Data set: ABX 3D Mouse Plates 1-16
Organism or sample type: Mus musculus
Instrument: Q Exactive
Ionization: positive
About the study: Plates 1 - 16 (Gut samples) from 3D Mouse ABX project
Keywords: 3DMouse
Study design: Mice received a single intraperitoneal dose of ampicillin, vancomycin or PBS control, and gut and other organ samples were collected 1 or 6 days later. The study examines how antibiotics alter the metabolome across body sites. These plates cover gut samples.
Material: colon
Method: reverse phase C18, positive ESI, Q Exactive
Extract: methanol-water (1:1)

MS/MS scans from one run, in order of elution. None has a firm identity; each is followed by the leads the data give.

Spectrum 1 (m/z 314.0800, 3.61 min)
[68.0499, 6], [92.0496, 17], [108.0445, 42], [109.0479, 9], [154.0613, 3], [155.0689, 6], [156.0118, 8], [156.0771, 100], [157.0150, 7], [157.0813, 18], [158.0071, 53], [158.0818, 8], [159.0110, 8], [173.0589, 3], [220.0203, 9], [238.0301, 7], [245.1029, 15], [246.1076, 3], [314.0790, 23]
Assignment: Fragments with one fitting formula: 156.0771 C6H10N3O2+, 108.0445 C6H6NO+, 92.0496 C6H6N+, 68.0499 C4H6N+.

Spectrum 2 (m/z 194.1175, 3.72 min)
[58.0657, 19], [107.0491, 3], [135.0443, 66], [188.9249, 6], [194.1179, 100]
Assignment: Tentatively (4-carboxyphenyl)methyl-trimethylazanium, C[N+](C)(C)Cc1ccc(C(=O)O)cc1 (C11H16NO2, [M]+).
Peak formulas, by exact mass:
194.1179 = precursor
135.0443 = C8H7O2+ loss of C3H9N
107.0491 = C7H7O+ loss of C4H9NO
58.0657 = C3H8N+
Ranked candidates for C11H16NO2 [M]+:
(4-carboxyphenyl)methyl-trimethylazanium, C[N+](C)(C)Cc1ccc(C(=O)O)cc1 0.57
(3-carboxyphenyl)methyl-trimethylazanium, C[N+](C)(C)Cc1cccc(C(=O)O)c1 0.06
not listed 0.37

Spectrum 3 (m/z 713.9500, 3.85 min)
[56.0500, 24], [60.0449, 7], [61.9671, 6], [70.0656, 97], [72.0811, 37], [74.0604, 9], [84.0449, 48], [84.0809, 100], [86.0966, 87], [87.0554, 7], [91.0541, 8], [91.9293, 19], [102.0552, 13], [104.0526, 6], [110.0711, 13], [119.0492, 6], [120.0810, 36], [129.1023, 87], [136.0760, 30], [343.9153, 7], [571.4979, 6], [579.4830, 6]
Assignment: Fragments with one fitting formula: 136.0760 C8H10NO+, 129.1023 C6H13N2O+, 120.0810 C8H10N+, 110.0711 C5H8N3+, 102.0552 C4H8NO2+, 91.0541 C7H7+, 87.0554 C3H7N2O+, 86.0966 C5H12N+, 84.0809 C5H10N+, 84.0449 C4H6NO+, 74.0604 C3H8NO+, 72.0811 C4H10N+, 70.0656 C4H8N+, 60.0449 C2H6NO+, 56.0500 C3H6N+.

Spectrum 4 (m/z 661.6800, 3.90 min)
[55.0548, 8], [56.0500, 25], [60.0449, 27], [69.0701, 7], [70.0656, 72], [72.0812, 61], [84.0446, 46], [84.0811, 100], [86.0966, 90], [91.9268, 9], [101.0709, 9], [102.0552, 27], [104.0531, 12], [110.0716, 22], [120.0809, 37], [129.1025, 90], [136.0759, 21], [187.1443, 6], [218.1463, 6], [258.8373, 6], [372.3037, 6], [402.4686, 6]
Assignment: Fragments with one fitting formula: 136.0759 C8H10NO+, 129.1025 C6H13N2O+, 120.0809 C8H10N+, 110.0716 C5H8N3+, 102.0552 C4H8NO2+, 101.0709 C4H9N2O+, 86.0966 C5H12N+, 84.0811 C5H10N+, 84.0446 C4H6NO+, 72.0812 C4H10N+, 70.0656 C4H8N+, 69.0701 C5H9+, 60.0449 C2H6NO+, 56.0500 C3H6N+, 55.0548 C4H7+.

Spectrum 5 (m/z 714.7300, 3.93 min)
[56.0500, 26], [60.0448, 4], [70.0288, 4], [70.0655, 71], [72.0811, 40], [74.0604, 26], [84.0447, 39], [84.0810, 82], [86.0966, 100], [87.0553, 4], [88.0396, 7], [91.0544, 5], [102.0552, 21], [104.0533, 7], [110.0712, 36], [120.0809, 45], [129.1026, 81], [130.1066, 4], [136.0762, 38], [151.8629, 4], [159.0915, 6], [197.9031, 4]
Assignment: Fragments with one fitting formula: 159.0915 C10H11N2+, 136.0762 C8H10NO+, 129.1026 C6H13N2O+, 120.0809 C8H10N+, 110.0712 C5H8N3+, 102.0552 C4H8NO2+, 88.0396 C3H6NO2+, 86.0966 C5H12N+, 84.0810 C5H10N+, 84.0447 C4H6NO+, 74.0604 C3H8NO+, 72.0811 C4H10N+, 70.0655 C4H8N+, 56.0500 C3H6N+.

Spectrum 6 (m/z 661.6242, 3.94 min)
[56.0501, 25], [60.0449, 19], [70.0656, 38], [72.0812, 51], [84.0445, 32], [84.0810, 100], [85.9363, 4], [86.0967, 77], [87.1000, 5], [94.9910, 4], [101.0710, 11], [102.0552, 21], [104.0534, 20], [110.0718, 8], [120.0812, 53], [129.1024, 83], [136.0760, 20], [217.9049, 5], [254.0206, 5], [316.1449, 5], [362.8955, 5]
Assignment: Tentative formulas, best first: C42H81N2O3+ 0.74. Top candidate: [M+H]+ of C42H80N2O3. Assuming C42H81N2O3+: peaks explained: 136.0760 C8H10NO+, 129.1024 C6H13N2O+, 120.0812 C8H10N+, 102.0552 C4H8NO2+, 101.0710 C4H9N2O+, 86.0967 C5H12N+, 84.0810 C5H10N+, 84.0445 C4H6NO+, 72.0812 C4H10N+, 70.0656 C4H8N+, 60.0449 C2H6NO+, 56.0501 C3H6N+.

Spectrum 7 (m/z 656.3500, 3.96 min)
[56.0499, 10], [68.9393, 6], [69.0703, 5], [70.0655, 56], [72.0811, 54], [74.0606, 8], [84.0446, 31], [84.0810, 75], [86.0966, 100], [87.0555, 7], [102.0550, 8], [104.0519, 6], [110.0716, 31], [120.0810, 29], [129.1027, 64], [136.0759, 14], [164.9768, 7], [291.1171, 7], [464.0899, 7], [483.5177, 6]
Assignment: Ion formula probably C30H50N5O11+. Another ion of the same compound would help confirm this.
Peak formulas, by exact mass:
291.1171 = C23H15+
136.0759 = C8H10NO+
129.1027 = C6H13N2O+
120.0810 = C8H10N+
110.0716 = C5H8N3+
102.0550 = C4H8NO2+
87.0555 = C3H7N2O+
86.0966 = C5H12N+
84.0810 = C5H10N+
84.0446 = C4H6NO+
74.0606 = C3H8NO+
72.0811 = C4H10N+
70.0655 = C4H8N+
69.0703 = C5H9+
56.0499 = C3H6N+

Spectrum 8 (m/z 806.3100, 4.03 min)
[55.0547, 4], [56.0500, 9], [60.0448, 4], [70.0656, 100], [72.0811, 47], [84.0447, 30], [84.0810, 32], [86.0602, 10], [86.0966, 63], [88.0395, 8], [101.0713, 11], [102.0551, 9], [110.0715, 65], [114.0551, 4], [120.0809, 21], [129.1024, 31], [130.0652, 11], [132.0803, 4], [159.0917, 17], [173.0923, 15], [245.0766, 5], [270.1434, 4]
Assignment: Fragments with one fitting formula: 173.0923 C7H13N2O3+, 159.0917 C10H11N2+, 130.0652 C9H8N+, 129.1024 C6H13N2O+, 120.0809 C8H10N+, 110.0715 C5H8N3+, 102.0551 C4H8NO2+, 101.0713 C4H9N2O+, 88.0395 C3H6NO2+, 86.0966 C5H12N+, 86.0602 C4H8NO+, 84.0810 C5H10N+, 84.0447 C4H6NO+, 72.0811 C4H10N+, 70.0656 C4H8N+, 56.0500 C3H6N+.

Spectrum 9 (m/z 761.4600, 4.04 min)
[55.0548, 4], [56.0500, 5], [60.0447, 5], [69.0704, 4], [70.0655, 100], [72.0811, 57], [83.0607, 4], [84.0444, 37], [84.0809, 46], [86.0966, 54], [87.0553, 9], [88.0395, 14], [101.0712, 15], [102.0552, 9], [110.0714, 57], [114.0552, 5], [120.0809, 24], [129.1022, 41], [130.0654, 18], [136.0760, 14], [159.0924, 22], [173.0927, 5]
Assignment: Fragments with one fitting formula: 173.0927 C7H13N2O3+, 159.0924 C10H11N2+, 136.0760 C8H10NO+, 130.0654 C9H8N+, 129.1022 C6H13N2O+, 120.0809 C8H10N+, 114.0552 C5H8NO2+, 110.0714 C5H8N3+, 102.0552 C4H8NO2+, 101.0712 C4H9N2O+, 88.0395 C3H6NO2+, 87.0553 C3H7N2O+, 86.0966 C5H12N+, 84.0809 C5H10N+, 84.0444 C4H6NO+, 72.0811 C4H10N+, 70.0655 C4H8N+.

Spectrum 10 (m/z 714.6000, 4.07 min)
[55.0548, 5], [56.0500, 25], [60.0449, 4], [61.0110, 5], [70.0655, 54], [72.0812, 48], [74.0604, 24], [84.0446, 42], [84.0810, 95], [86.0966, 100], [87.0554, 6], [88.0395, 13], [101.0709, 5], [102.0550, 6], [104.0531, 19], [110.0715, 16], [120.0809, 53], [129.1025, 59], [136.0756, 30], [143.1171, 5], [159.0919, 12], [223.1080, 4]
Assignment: Tentative formulas, best first: C40H80N3O7+ 0.62. Assuming C40H80N3O7+: main product ions: 159.0919 C10H11N2+, 136.0756 C8H10NO+, 129.1025 C6H13N2O+, 120.0809 C8H10N+, 110.0715 C5H8N3+, 102.0550 C4H8NO2+, 101.0709 C4H9N2O+, 88.0395 C3H6NO2+, 87.0554 C3H7N2O+, 86.0966 C5H12N+, 84.0810 C5H10N+, 84.0446 C4H6NO+, 74.0604 C3H8NO+, 72.0812 C4H10N+, 70.0655 C4H8N+, 56.0500 C3H6N+, 55.0548 C4H7+.

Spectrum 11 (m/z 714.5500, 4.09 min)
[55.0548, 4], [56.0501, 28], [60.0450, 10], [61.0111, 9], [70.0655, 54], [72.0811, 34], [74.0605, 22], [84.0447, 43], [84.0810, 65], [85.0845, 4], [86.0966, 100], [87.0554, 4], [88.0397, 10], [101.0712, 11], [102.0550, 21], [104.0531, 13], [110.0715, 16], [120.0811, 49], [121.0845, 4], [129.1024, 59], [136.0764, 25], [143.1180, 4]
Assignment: Fragments with one fitting formula: 136.0764 C8H10NO+, 129.1024 C6H13N2O+, 120.0811 C8H10N+, 110.0715 C5H8N3+, 102.0550 C4H8NO2+, 101.0712 C4H9N2O+, 88.0397 C3H6NO2+, 86.0966 C5H12N+, 84.0810 C5H10N+, 84.0447 C4H6NO+, 74.0605 C3H8NO+, 72.0811 C4H10N+, 70.0655 C4H8N+, 60.0450 C2H6NO+, 56.0501 C3H6N+.

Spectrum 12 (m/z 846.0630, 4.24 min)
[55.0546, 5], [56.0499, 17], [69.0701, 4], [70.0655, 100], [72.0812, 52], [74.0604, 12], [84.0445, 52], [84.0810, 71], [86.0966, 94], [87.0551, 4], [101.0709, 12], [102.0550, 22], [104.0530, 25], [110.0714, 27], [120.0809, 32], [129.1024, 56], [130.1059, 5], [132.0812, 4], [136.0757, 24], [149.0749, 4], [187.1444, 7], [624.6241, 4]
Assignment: Fragments with one fitting formula: 136.0757 C8H10NO+, 129.1024 C6H13N2O+, 120.0809 C8H10N+, 110.0714 C5H8N3+, 102.0550 C4H8NO2+, 101.0709 C4H9N2O+, 86.0966 C5H12N+, 84.0810 C5H10N+, 84.0445 C4H6NO+, 74.0604 C3H8NO+, 72.0812 C4H10N+, 70.0655 C4H8N+, 56.0499 C3H6N+, 55.0546 C4H7+.

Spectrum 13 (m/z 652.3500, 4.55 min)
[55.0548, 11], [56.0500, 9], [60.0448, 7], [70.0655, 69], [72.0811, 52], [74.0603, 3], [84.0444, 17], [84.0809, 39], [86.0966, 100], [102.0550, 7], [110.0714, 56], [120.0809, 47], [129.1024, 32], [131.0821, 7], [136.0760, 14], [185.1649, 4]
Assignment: Tentative formulas, best first: C38H46N5O5+ 0.09. Fragments with one fitting formula: 136.0760 C8H10NO+, 131.0821 C5H11N2O2+, 129.1024 C6H13N2O+, 120.0809 C8H10N+, 110.0714 C5H8N3+, 102.0550 C4H8NO2+, 86.0966 C5H12N+, 84.0809 C5H10N+, 84.0444 C4H6NO+, 72.0811 C4H10N+, 70.0655 C4H8N+, 60.0448 C2H6NO+, 56.0500 C3H6N+, 55.0548 C4H7+.

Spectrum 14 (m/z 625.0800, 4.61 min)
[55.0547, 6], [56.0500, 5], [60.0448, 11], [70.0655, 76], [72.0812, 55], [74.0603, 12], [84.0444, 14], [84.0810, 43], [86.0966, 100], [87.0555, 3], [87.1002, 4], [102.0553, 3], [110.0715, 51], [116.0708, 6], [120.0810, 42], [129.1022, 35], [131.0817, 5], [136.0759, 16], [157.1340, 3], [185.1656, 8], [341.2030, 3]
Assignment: Fragments with one fitting formula: 136.0759 C8H10NO+, 131.0817 C5H11N2O2+, 129.1022 C6H13N2O+, 120.0810 C8H10N+, 116.0708 C5H10NO2+, 110.0715 C5H8N3+, 86.0966 C5H12N+, 84.0810 C5H10N+, 84.0444 C4H6NO+, 74.0603 C3H8NO+, 72.0812 C4H10N+, 70.0655 C4H8N+, 60.0448 C2H6NO+, 55.0547 C4H7+.

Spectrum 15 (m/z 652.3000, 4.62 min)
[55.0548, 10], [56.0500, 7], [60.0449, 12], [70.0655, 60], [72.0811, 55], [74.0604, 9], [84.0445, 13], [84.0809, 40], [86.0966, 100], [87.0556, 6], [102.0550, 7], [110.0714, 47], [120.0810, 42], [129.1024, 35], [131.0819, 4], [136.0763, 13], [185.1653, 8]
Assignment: Fragments with one fitting formula: 136.0763 C8H10NO+, 129.1024 C6H13N2O+, 120.0810 C8H10N+, 110.0714 C5H8N3+, 102.0550 C4H8NO2+, 87.0556 C3H7N2O+, 86.0966 C5H12N+, 84.0809 C5H10N+, 84.0445 C4H6NO+, 74.0604 C3H8NO+, 72.0811 C4H10N+, 70.0655 C4H8N+, 60.0449 C2H6NO+, 56.0500 C3H6N+, 55.0548 C4H7+.

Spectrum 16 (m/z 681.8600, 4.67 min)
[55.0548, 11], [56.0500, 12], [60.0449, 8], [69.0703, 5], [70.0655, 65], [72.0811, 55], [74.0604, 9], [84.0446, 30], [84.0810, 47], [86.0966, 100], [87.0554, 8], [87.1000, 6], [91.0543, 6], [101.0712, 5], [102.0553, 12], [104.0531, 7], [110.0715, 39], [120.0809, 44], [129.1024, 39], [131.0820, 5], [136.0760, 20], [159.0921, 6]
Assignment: Fragments with one fitting formula: 159.0921 C10H11N2+, 136.0760 C8H10NO+, 131.0820 C5H11N2O2+, 129.1024 C6H13N2O+, 120.0809 C8H10N+, 110.0715 C5H8N3+, 102.0553 C4H8NO2+, 91.0543 C7H7+, 87.0554 C3H7N2O+, 86.0966 C5H12N+, 84.0810 C5H10N+, 84.0446 C4H6NO+, 74.0604 C3H8NO+, 72.0811 C4H10N+, 70.0655 C4H8N+, 60.0449 C2H6NO+, 56.0500 C3H6N+, 55.0548 C4H7+.

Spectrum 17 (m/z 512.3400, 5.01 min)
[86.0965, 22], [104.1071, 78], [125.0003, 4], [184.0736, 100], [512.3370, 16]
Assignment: Fragments with one fitting formula: 104.1071 C5H14NO+, 86.0965 C5H12N+.

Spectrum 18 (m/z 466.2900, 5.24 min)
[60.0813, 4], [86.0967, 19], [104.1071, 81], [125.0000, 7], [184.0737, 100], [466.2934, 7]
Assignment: Fragments with one fitting formula: 104.1071 C5H14NO+, 86.0967 C5H12N+.

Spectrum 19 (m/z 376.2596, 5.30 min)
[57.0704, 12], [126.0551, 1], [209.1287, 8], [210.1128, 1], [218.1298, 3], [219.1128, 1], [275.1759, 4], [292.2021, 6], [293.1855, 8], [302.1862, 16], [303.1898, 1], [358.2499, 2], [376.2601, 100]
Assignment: Likely CC(C)(C)C(=O)Nc1cc(NC(=O)C(C)(C)C)cc(NC(=O)C(C)(C)C)c1 (C21H33N3O3, [M+H]+). Class: Benzene and substituted derivatives.
Peak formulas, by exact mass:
376.2601 = precursor
358.2499 = C21H32N3O2+ loss of H2O
302.1862 = C17H24N3O2+ loss of C4H10O
293.1855 = C16H25N2O3+ loss of C5H9N
292.2021 = C16H26N3O2+ (*Nc1cc(NC(=O)C(C)(C)C)cc(NC(=O)C(C)(C)C)c1)
275.1759 = C16H23N2O2+ (*c1cc(NC(=O)C(C)(C)C)cc(NC(=O)C(C)(C)C)c1)
219.1128 = C12H15N2O2+
218.1298 = C12H16N3O+
210.1128 = C11H16NO3+
209.1287 = C11H17N2O2+
126.0551 = C6H8NO2+
57.0704 = C4H9+ (*C(C)(C)C)
Ranked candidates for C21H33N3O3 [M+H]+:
CC(C)(C)C(=O)Nc1cc(NC(=O)C(C)(C)C)cc(NC(=O)C(C)(C)C)c1 0.74
not listed 0.26

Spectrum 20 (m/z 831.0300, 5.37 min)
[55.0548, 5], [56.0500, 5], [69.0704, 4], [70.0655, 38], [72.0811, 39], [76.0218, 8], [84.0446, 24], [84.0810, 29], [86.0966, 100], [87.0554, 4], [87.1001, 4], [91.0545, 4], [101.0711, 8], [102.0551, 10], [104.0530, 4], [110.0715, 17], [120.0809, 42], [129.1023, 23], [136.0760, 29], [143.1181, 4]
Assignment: Fragments with one fitting formula: 136.0760 C8H10NO+, 129.1023 C6H13N2O+, 120.0809 C8H10N+, 110.0715 C5H8N3+, 102.0551 C4H8NO2+, 101.0711 C4H9N2O+, 86.0966 C5H12N+, 84.0810 C5H10N+, 84.0446 C4H6NO+, 72.0811 C4H10N+, 70.0655 C4H8N+, 56.0500 C3H6N+, 55.0548 C4H7+.

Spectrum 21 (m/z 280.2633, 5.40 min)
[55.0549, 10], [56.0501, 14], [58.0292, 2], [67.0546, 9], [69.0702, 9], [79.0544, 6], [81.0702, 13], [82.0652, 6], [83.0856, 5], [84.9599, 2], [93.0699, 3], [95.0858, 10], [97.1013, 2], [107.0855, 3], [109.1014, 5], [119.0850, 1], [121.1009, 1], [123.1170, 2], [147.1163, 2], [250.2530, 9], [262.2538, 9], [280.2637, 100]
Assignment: Tentatively the lipid SPB 18:2;O2 (C18H35NO2, [M+H-H2O]+).
Peak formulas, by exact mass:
280.2637 = precursor
262.2538 = C18H32N+ loss of H2O
250.2530 = C17H32N+ loss of CH2O
147.1163 = C11H15+
123.1170 = C9H15+
121.1009 = C9H13+
119.0850 = C9H11+
109.1014 = C8H13+
107.0855 = C8H11+
97.1013 = C7H13+
95.0858 = C7H11+
93.0699 = C7H9+
83.0856 = C6H11+
82.0652 = C5H8N+
81.0702 = C6H9+
79.0544 = C6H7+
69.0702 = C5H9+
67.0546 = C5H7+
58.0292 = C2H4NO+
56.0501 = C3H6N+
55.0549 = C4H7+

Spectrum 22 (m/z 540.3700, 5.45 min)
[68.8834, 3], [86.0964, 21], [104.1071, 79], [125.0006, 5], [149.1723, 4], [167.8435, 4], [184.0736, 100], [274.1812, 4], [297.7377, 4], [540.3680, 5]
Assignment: Tentative formulas, best first: C33H50NO5+ 0.26. Fragments with one fitting formula: 104.1071 C5H14NO+, 86.0964 C5H12N+.
